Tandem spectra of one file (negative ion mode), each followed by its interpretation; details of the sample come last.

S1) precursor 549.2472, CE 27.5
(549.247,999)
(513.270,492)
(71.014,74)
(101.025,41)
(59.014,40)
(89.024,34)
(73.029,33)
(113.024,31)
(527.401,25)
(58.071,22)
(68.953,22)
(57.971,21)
Likely formula C26H42O10 ([M+Cl]-, ion C26H42ClO10-).
Peaks:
  59.014 C2H3O2-
  71.014 C3H3O2-
  73.029 C3H5O2-
  89.024 C3H5O3-
  101.025 C4H5O3-
  113.024 C5H5O3-
  513.270 C26H41O10- (loss of HCl)
  549.247 C26H42ClO10- (precursor)

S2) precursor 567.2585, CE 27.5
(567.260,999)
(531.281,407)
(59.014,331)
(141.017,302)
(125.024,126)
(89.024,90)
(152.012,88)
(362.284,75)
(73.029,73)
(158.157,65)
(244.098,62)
Mass differences fit HCl to 531.281. Fragments with one fitting formula: 125.024 C6H5O3-, 89.024 C3H5O3-, 73.029 C3H5O2-, 59.014 C2H3O2-.

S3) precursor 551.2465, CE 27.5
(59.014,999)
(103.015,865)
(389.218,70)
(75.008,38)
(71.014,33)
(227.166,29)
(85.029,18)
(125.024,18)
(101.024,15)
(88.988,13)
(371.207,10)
Fragments with one fitting formula: 59.014 C2H3O2-. Tentative formulas, best first: C23H39N2O13- (100% of fragment height); C24H43N2O8S2- (100% of fragment height).

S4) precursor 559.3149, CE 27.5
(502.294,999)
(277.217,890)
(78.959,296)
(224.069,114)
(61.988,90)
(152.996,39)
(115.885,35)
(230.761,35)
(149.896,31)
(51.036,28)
Tentative formulas, best first: C27H48N2O8P- (82% of fragment height). The first would be C27H49N2O8P as [M-H]-. Assuming C27H48N2O8P-: fragments: 502.294 C25H45NO7P-, 277.217 C18H29O2-, 224.069 C7H15NO5P-, 78.959 O3P-.

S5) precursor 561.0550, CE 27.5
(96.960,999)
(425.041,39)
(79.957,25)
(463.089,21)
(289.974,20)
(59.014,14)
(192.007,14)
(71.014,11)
Tentative formulas, best first: C21H21O16S- (100% of fragment height). The first would be C21H22O16S as [M-H]-.

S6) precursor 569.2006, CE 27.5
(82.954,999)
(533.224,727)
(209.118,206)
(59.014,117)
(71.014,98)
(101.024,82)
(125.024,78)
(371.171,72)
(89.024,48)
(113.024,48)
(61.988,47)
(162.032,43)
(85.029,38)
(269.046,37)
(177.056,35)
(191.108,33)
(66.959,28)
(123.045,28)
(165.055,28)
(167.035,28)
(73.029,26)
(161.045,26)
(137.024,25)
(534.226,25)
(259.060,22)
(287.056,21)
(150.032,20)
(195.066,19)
Mass differences fit HCl to 533.224. Fragments with one fitting formula: 125.024 C6H5O3-, 101.024 C4H5O3-, 71.014 C3H3O2-, 59.014 C2H3O2-. Tentative formulas, best first: C24H38ClO13- (96% of fragment height).

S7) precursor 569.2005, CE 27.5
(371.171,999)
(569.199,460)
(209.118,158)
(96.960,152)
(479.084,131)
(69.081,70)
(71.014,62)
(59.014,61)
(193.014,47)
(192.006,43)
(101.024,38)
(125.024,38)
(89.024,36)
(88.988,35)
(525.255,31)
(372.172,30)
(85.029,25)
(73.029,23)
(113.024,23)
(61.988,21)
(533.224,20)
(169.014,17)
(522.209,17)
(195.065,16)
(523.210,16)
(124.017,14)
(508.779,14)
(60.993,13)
Fragments with one fitting formula: 71.014 C3H3O2-, 59.014 C2H3O2-.

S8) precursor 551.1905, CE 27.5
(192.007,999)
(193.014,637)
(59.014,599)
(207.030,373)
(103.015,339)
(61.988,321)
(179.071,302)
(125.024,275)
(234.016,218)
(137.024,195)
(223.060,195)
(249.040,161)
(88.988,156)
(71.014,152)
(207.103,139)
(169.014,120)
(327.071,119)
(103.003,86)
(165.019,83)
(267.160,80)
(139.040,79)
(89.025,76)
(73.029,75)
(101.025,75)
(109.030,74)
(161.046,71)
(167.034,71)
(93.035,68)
Fragments with one fitting formula: 161.046 C6H9O5-, 139.040 C7H7O3-, 125.024 C6H5O3-, 109.030 C6H5O2-, 103.003 C3H3O4-, 101.025 C4H5O3-, 93.035 C6H5O-, 89.025 C3H5O3-, 73.029 C3H5O2-, 71.014 C3H3O2-, 59.014 C2H3O2-.

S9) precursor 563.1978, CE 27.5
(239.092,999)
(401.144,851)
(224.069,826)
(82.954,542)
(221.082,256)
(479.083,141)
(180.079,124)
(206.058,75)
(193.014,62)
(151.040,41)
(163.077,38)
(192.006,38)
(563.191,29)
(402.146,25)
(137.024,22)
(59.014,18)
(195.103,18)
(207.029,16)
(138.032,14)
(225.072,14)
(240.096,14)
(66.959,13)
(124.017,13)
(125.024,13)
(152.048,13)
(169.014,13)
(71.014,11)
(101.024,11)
Best ion formula, uncertain: C24H35O15-.
Peaks:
  151.040 C8H7O3-
  180.079 C10H12O3-•
  193.014 C9H5O5-
  221.082 C12H13O4-
  224.069 C11H12O5-•
  239.092 C12H15O5-

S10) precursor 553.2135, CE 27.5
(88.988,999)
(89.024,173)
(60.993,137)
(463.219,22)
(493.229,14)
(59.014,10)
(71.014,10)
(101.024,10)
Tentative formulas, best first: C23H37O15- (100% of fragment height); C36H29N2O4- (100% of fragment height). Assuming C23H37O15-: fragments: 89.024 C3H5O3-, 88.988 C2HO4-, 60.993 CHO3-.

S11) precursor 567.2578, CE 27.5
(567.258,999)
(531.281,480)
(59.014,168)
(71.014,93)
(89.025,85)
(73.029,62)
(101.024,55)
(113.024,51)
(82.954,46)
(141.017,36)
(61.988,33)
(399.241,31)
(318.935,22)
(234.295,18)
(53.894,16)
Likely formula C26H44O11 ([M+Cl]-, ion C26H44ClO11-).
Peaks:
  59.014 C2H3O2-
  71.014 C3H3O2-
  73.029 C3H5O2-
  82.954 ClO3-
  89.025 C3H5O3-
  101.024 C4H5O3-
  113.024 C5H5O3-
  531.281 C26H43O11- (loss of HCl)
  567.258 C26H44ClO11- (precursor)

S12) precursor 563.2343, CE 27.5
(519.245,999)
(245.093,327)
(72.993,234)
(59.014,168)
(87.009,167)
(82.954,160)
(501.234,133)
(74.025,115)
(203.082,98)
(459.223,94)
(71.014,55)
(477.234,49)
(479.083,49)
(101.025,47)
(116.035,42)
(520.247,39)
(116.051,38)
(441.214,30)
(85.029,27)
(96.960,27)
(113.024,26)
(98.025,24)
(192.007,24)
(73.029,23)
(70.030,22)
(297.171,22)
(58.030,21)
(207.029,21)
Mass differences fit CO2 to 519.245. Fragments with one fitting formula: 87.009 C3H3O3-, 74.025 C2H4NO2-, 72.993 C2HO3-, 71.014 C3H3O2-, 59.014 C2H3O2-.

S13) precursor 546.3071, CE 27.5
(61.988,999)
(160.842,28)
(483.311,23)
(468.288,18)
Best ion formula, uncertain: C30H44NO8-.

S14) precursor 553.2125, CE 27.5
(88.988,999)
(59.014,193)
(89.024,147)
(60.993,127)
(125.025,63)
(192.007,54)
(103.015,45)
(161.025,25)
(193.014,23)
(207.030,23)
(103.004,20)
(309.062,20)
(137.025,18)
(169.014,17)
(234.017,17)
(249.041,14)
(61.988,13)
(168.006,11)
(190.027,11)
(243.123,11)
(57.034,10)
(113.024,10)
Fragments with one fitting formula: 125.025 C6H5O3-, 89.024 C3H5O3-, 59.014 C2H3O2-.

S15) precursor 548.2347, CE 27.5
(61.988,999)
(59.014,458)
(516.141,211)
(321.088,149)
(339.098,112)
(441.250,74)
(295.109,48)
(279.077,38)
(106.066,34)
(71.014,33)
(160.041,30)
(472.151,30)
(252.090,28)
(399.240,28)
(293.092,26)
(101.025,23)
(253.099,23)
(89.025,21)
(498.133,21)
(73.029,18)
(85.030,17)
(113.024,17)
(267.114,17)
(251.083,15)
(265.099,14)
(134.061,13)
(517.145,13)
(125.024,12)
Best ion formula, uncertain: C24H38NO13-.
Peaks:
  59.014 C2H3O2-
  441.250 C23H37O8-

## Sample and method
Study organism: Ardisia japonica
Mass spectrometer: Q Exactive
Data set: Reference metabolome of Ardisia japonica, several tissues, redundant spectra removed
